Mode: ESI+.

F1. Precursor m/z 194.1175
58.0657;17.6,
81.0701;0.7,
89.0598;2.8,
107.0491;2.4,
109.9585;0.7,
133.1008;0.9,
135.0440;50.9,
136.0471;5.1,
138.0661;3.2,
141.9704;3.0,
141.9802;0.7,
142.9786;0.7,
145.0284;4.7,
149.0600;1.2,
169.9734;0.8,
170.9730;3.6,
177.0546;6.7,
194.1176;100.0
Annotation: [M]+ of C11H16NO2; best candidate, uncertain: (4-carboxyphenyl)methyl-trimethylazanium, C[N+](C)(C)Cc1ccc(C(=O)O)cc1. Retention time: 0.2 min.
Annotated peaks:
  m/z 194.1176 precursor
  m/z 135.0440 C8H7O2+ (loss of C3H9N)
  m/z 107.0491 C7H7O+ (loss of C4H9NO)
  m/z 58.0657 C3H8N+
Structure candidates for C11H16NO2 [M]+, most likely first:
  (4-carboxyphenyl)methyl-trimethylazanium, C[N+](C)(C)Cc1ccc(C(=O)O)cc1 54%
  (3-carboxyphenyl)methyl-trimethylazanium, C[N+](C)(C)Cc1cccc(C(=O)O)c1 6%
  none of these 40%

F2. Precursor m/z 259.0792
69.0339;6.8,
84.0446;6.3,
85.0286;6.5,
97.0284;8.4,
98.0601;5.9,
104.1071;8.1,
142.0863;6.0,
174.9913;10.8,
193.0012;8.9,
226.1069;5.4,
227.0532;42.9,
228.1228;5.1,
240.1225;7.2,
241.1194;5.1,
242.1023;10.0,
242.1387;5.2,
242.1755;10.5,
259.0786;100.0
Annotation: The ion is C9H16NaO7+. A better scan would help confirm this. Retention time: 0.4 min.

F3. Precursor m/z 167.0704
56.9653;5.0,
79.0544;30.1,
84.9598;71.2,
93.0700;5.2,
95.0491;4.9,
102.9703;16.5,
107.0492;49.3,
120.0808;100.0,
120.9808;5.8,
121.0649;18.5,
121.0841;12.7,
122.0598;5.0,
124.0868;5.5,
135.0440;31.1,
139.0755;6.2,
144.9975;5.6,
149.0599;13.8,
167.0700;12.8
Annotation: Mass differences fit H2O to 149.0599, CH4O to 135.0440, CH2O2 to 121.0649, C2H4O2 to 107.0492. By mass alone: 93.0700 C7H9+, 79.0544 C6H7+. Retention time: 0.5 min.

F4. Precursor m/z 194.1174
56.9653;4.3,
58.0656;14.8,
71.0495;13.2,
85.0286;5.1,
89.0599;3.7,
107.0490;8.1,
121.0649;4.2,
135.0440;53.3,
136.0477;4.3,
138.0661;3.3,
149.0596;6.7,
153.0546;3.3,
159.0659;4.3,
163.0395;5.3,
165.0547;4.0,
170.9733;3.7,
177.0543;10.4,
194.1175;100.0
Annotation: C11H16NO2+; most likely C11H15NO2 as [M+H]+. No structure assigned. Retention time: 0.5 min.
Annotated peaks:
  m/z 194.1175 precursor
  m/z 149.0596 C9H9O2+ (loss of C2H7N)
  m/z 135.0440 C8H7O2+ (loss of C3H9N)
  m/z 121.0649 C8H9O+ (loss of C3H7NO)
  m/z 107.0490 C7H7O+ (loss of C4H9NO)
  m/z 85.0286 C4H5O2+
  m/z 71.0495 C4H7O+
  m/z 58.0656 C3H8N+

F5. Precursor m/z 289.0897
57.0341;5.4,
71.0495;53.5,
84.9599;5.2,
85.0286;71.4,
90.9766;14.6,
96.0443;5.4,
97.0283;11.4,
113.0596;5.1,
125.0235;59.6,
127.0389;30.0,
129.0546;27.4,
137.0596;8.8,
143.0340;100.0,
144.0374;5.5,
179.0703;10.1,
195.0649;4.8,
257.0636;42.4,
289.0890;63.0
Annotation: Mass differences fit CH4O to 257.0636. By mass alone: 85.0286 C4H5O2+, 57.0341 C3H5O+. Retention time: 0.6 min.

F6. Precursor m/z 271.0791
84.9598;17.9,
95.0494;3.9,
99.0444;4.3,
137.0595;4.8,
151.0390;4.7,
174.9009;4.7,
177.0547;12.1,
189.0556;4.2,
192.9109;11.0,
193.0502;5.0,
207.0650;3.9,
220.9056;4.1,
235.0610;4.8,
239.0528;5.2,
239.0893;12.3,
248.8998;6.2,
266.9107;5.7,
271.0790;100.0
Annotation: Mass differences fit CH4O to 239.0528. Retention time: 0.6 min.

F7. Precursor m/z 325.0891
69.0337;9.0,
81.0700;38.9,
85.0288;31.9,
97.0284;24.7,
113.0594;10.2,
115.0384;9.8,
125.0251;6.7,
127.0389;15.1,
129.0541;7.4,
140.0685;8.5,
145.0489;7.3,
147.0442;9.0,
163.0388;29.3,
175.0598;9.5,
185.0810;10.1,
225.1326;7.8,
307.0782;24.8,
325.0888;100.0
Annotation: Ion formula probably C11H21N2O5S2+. A better scan would help confirm this. Retention time: 0.7 min.
Annotated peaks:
  m/z 325.0888 precursor
  m/z 307.0782 C11H19N2O4S2+ (loss of H2O)
  m/z 185.0810 C9H13O4+
  m/z 163.0388 C9H7O3+
  m/z 147.0442 C9H7O2+
  m/z 145.0489 C6H9O4+
  m/z 129.0541 C6H9O3+
  m/z 127.0389 C6H7O3+
  m/z 115.0384 C5H7O3+
  m/z 113.0594 C6H9O2+
  m/z 97.0284 C5H5O2+
  m/z 85.0288 C4H5O2+
  m/z 81.0700 C6H9+
  m/z 69.0337 C4H5O+
Structure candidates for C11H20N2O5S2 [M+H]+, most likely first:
  CCCCC(=O)NC(CSSCC(N)C(=O)O)C(=O)O (in silico) 12%
  none of these 88%

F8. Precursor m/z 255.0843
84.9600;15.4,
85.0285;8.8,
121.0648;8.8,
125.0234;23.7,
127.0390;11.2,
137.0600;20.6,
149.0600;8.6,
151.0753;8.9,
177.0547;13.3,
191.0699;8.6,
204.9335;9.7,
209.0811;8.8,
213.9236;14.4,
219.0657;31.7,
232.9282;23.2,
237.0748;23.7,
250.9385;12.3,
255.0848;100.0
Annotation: Ion formula probably C10H16NaO6+. This ion alone may not settle the call. Retention time: 0.7 min.
Annotated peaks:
  m/z 255.0848 precursor
  m/z 237.0748 C10H14NaO5+ (loss of H2O)
  m/z 177.0547 C10H9O3+ (loss of H7NaO3)
  m/z 151.0753 C9H11O2+
  m/z 149.0600 C9H9O2+
  m/z 137.0600 C8H9O2+
  m/z 127.0390 C6H7O3+
  m/z 125.0234 C6H5O3+
  m/z 121.0648 C8H9O+
  m/z 85.0285 C4H5O2+

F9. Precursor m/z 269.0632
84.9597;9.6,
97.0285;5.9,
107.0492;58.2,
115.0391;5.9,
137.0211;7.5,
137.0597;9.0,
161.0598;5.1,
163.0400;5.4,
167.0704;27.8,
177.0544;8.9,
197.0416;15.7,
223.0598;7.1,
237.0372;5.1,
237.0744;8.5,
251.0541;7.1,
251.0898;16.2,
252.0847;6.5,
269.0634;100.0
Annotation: Ion formula probably C10H14NaO7+. This ion alone may not settle the call. Retention time: 0.7 min.
Annotated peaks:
  m/z 269.0634 precursor
  m/z 251.0541 C10H12NaO6+ (loss of H2O)
  m/z 237.0372 C9H10NaO6+ (loss of CH4O)
  m/z 197.0416 C7H10NaO5+ (loss of C3H4O2)
  m/z 177.0544 C10H9O3+ (loss of H5NaO4)
  m/z 167.0704 C9H11O3+
  m/z 163.0400 C9H7O3+
  m/z 137.0597 C8H9O2+
  m/z 137.0211 C5H6NaO3+
  m/z 115.0391 C5H7O3+
  m/z 107.0492 C7H7O+
  m/z 97.0285 C5H5O2+

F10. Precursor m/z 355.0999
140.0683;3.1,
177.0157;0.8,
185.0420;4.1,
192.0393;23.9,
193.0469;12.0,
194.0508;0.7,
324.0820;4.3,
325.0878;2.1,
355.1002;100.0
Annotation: [M+Na]+ of C14H20O9; a weak lead is Leonuriside A, COc1cc(O)cc(OC)c1OC1OC(CO)C(O)C(O)C1O or something close to it. Likely class: Organooxygen compounds. Retention time: 0.7 min.
Annotated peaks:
  m/z 355.1002 precursor
  m/z 324.0820 C13H17NaO8+•
  m/z 193.0469 C8H10NaO4+
  m/z 192.0393 C8H9NaO4+•
  m/z 185.0420 C6H10NaO5+
Structure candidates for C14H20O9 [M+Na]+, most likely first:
  Leonuriside A, COc1cc(O)cc(OC)c1OC1OC(CO)C(O)C(O)C1O 32%
  Koaburaside, COc1cc(OC2OC(CO)C(O)C(O)C2O)cc(OC)c1O 16%
  none of these 52%

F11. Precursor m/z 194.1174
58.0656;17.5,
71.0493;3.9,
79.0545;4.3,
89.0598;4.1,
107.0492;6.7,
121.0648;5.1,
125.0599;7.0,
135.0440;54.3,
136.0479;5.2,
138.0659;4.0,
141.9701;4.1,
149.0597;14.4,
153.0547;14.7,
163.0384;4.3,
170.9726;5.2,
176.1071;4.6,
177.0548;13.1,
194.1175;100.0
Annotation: C11H16NO2+; most likely C11H15NO2 as [M+H]+. No structure assigned. Retention time: 0.7 min.
Annotated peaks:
  m/z 194.1175 precursor
  m/z 176.1071 C11H14NO+ (loss of H2O)
  m/z 149.0597 C9H9O2+ (loss of C2H7N)
  m/z 135.0440 C8H7O2+ (loss of C3H9N)
  m/z 125.0599 C7H9O2+ (loss of C4H7N)
  m/z 121.0648 C8H9O+ (loss of C3H7NO)
  m/z 107.0492 C7H7O+ (loss of C4H9NO)
  m/z 79.0545 C6H7+
  m/z 71.0493 C4H7O+
  m/z 58.0656 C3H8N+

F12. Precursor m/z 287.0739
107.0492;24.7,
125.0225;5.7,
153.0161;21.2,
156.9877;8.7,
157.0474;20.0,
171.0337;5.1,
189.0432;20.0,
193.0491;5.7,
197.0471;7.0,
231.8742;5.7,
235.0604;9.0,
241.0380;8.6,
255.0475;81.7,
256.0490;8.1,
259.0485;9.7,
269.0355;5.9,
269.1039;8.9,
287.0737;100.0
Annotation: C10H16NaO8+; most likely C10H16O8 as [M+Na]+. No structure assigned. A better scan would help confirm this. Retention time: 0.8 min.
Annotated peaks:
  m/z 287.0737 precursor
  m/z 255.0475 C9H12NaO7+ (loss of CH4O)
  m/z 193.0491 C10H9O4+ (loss of H7NaO4)
  m/z 157.0474 C5H10NaO4+
  m/z 153.0161 C5H6NaO4+
  m/z 125.0225 C6H5O3+
  m/z 107.0492 C7H7O+

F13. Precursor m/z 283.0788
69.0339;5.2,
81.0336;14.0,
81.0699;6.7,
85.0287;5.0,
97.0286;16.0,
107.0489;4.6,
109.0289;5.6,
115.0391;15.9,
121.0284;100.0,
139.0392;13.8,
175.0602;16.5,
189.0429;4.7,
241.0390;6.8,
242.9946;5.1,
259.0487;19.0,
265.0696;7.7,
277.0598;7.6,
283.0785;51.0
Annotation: Tentative formulas, best first: C13H15O7+, score 0.55; C11H16NaO7+, score 0.17. Top candidate: [M+H]+ of C13H14O7. Assuming C13H15O7+: peaks explained: 265.0696 C13H13O6+, 175.0602 C7H11O5+, 139.0392 C7H7O3+, 121.0284 C7H5O2+, 115.0391 C5H7O3+, 109.0289 C6H5O2+, 107.0489 C7H7O+, 97.0286 C5H5O2+, 85.0287 C4H5O2+, 81.0699 C6H9+, 81.0336 C5H5O+, 69.0339 C4H5O+. Retention time: 0.8 min.

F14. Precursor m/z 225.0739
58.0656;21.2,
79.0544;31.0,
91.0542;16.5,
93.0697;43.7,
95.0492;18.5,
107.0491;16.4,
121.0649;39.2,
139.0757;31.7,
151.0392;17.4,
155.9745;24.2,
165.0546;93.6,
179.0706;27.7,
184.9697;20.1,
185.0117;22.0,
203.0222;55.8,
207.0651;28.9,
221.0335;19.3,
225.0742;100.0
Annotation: Ion formula probably C9H14NaO5+. This ion alone may not settle the call. Retention time: 0.9 min.
Annotated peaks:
  m/z 225.0742 precursor
  m/z 165.0546 C9H9O3+ (loss of H5NaO2)
  m/z 151.0392 C8H7O3+ (loss of CH7NaO2)
  m/z 139.0757 C8H11O2+ (loss of CH3NaO3)
  m/z 121.0649 C8H9O+
  m/z 107.0491 C7H7O+
  m/z 95.0492 C6H7O+
  m/z 93.0697 C7H9+
  m/z 91.0542 C7H7+
  m/z 79.0544 C6H7+

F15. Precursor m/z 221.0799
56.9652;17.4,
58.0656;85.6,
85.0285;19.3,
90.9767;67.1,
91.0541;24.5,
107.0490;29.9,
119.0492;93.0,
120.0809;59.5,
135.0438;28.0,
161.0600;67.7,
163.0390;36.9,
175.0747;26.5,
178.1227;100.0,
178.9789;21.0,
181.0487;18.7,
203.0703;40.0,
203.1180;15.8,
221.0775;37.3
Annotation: Mass differences fit H2O to 203.0703, CH2O2 to 175.0747, C2H4O2 to 161.0600. By mass alone: 91.0541 C7H7+, 85.0285 C4H5O2+, 58.0656 C3H8N+. Commonly read as 91.0541 (benzyl or tropylium), though other structures fit. Retention time: 0.9 min.

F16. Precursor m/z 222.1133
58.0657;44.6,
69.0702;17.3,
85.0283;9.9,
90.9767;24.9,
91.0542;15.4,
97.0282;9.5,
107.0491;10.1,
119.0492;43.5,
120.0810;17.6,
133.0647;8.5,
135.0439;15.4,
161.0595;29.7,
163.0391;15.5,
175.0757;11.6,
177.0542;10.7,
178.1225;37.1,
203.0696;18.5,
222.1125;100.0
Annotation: Ion formula probably C12H16NO3+. A better scan would help confirm this. Retention time: 1.0 min.
Annotated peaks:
  m/z 222.1125 precursor
  m/z 178.1225 C11H16NO+ (loss of CO2)
  m/z 177.0542 C10H9O3+ (loss of C2H7N)
  m/z 175.0757 C11H11O2+ (loss of CH5NO)
  m/z 163.0391 C9H7O3+ (loss of C3H9N)
  m/z 161.0595 C10H9O2+ (loss of C2H7NO)
  m/z 135.0439 C8H7O2+ (loss of C4H9NO)
  m/z 133.0647 C9H9O+ (loss of C3H7NO2)
  m/z 120.0810 C8H10N+
  m/z 119.0492 C8H7O+
  m/z 107.0491 C7H7O+
  m/z 97.0282 C5H5O2+
  m/z 91.0542 C7H7+
  m/z 85.0283 C4H5O2+
  m/z 69.0702 C5H9+
  m/z 58.0657 C3H8N+

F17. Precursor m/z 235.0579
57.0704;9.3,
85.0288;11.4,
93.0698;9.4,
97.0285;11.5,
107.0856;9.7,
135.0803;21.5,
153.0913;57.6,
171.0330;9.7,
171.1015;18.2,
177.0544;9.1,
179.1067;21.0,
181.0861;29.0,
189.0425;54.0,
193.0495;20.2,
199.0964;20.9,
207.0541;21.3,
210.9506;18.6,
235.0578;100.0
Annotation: By mass alone: 107.0856 C8H11+, 93.0698 C7H9+, 85.0288 C4H5O2+, 57.0704 C4H9+. Retention time: 1.0 min.

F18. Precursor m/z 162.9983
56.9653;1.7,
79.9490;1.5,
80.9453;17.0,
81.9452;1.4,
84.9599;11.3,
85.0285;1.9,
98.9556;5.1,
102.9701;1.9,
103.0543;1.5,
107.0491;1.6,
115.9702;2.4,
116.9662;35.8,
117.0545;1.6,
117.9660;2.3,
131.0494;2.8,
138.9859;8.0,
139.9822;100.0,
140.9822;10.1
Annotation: Likely inorganic or metal-containing ion. Retention time: 1.0 min.

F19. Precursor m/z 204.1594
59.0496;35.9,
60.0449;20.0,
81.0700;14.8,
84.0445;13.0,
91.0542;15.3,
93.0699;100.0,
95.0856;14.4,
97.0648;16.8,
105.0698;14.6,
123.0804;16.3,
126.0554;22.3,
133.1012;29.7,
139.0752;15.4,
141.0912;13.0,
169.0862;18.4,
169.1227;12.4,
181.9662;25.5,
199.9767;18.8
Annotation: C10H22NO3+; most likely C10H18O3 as [M+NH4]+. No structure assigned. Retention time: 1.1 min.
Annotated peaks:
  m/z 169.1227 C10H17O2+ (loss of H2O + NH3)
  m/z 141.0912 C8H13O2+ (loss of C2H9NO)
  m/z 133.1012 C10H13+ (loss of H9NO3)
  m/z 123.0804 C8H11O+ (loss of C2H11NO2)
  m/z 105.0698 C8H9+ (loss of C2H13NO3)
  m/z 97.0648 C6H9O+
  m/z 95.0856 C7H11+
  m/z 93.0699 C7H9+
  m/z 91.0542 C7H7+
  m/z 81.0700 C6H9+
  m/z 59.0496 C3H7O+

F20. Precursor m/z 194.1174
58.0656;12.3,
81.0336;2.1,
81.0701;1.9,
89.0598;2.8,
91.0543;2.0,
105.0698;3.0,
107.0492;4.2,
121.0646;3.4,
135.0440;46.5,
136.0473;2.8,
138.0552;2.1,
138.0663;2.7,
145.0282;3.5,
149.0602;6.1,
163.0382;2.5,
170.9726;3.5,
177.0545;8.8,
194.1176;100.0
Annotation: C11H16NO2+; most likely C11H15NO2 as [M+H]+. No structure assigned. Retention time: 1.1 min.
Annotated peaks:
  m/z 194.1176 precursor
  m/z 149.0602 C9H9O2+ (loss of C2H7N)
  m/z 138.0552 C7H8NO2+ (loss of C4H8)
  m/z 135.0440 C8H7O2+ (loss of C3H9N)
  m/z 121.0646 C8H9O+ (loss of C3H7NO)
  m/z 107.0492 C7H7O+ (loss of C4H9NO)
  m/z 105.0698 C8H9+ (loss of C3H7NO2)
  m/z 91.0543 C7H7+
  m/z 81.0701 C6H9+
  m/z 81.0336 C5H5O+
  m/z 58.0656 C3H8N+

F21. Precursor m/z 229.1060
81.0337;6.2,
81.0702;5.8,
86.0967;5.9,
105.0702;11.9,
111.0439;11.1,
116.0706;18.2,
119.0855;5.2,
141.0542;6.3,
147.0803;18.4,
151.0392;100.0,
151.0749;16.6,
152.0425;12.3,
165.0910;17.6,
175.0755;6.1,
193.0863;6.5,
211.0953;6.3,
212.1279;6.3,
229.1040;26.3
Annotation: Ion formula probably C11H17O5+. Retention time: 1.1 min.
Annotated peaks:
  m/z 211.0953 C11H15O4+ (loss of H2O)
  m/z 193.0863 C11H13O3+ (loss of 2 H2O)
  m/z 175.0755 C11H11O2+ (loss of 3 H2O)
  m/z 165.0910 C10H13O2+ (loss of CH2O2 + H2O)
  m/z 151.0749 C9H11O2+ (loss of C2H6O3)
  m/z 151.0392 C8H7O3+ (loss of C3H10O2)
  m/z 147.0803 C10H11O+ (loss of CH6O4)
  m/z 141.0542 C7H9O3+ (loss of C4H8O2)
  m/z 119.0855 C9H11+
  m/z 111.0439 C6H7O2+
  m/z 105.0702 C8H9+
  m/z 81.0702 C6H9+
  m/z 81.0337 C5H5O+

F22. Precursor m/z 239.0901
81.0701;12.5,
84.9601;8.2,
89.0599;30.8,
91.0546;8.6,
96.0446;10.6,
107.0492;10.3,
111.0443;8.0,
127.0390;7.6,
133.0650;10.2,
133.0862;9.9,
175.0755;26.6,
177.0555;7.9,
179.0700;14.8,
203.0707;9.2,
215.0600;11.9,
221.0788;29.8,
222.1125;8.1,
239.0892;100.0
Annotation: Mass differences fit H2O to 221.0788, C2H4O2 to 179.0700, CH2O2 + H2O to 175.0755, C5H8O4 to 107.0492. By mass alone: 91.0546 C7H7+, 89.0599 C4H9O2+, 81.0701 C6H9+. Commonly read as 91.0546 (benzyl or tropylium), 89.0599 (polyethylene glycol unit), though other structures fit. Retention time: 1.1 min.

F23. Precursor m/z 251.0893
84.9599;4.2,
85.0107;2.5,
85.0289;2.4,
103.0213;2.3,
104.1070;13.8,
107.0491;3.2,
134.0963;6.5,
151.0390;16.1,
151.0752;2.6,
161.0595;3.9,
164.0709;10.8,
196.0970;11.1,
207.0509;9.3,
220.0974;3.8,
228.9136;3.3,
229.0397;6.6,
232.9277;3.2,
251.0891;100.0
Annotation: By mass alone: 104.1070 C5H14NO+, 85.0289 C4H5O2+. Commonly read as 104.1070 (choline), though other structures fit. Retention time: 1.1 min.

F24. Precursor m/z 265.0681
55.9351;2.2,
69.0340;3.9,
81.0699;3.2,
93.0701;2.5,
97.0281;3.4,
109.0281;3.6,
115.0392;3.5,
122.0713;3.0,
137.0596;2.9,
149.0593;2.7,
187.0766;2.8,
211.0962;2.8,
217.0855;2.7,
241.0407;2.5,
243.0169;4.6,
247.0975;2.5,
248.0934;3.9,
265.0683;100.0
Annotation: Ion formula probably C11H14NaO6+. This ion alone may not settle the call. Retention time: 1.2 min.

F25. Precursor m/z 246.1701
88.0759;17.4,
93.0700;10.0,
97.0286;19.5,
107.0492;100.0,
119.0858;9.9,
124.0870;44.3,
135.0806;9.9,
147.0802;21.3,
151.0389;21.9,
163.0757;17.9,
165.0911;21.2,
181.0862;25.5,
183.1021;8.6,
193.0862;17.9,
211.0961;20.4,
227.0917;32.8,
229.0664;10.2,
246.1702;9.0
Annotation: Ion formula probably C12H24NO4+. Retention time: 1.2 min.

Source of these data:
Sample origin: Mus musculus
Mass spectrometer: Q Exactive
Study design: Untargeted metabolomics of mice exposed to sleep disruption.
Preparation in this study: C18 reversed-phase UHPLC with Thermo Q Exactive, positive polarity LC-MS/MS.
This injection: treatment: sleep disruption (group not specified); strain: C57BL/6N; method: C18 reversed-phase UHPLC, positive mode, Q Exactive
Dataset: ONR MouseStudy
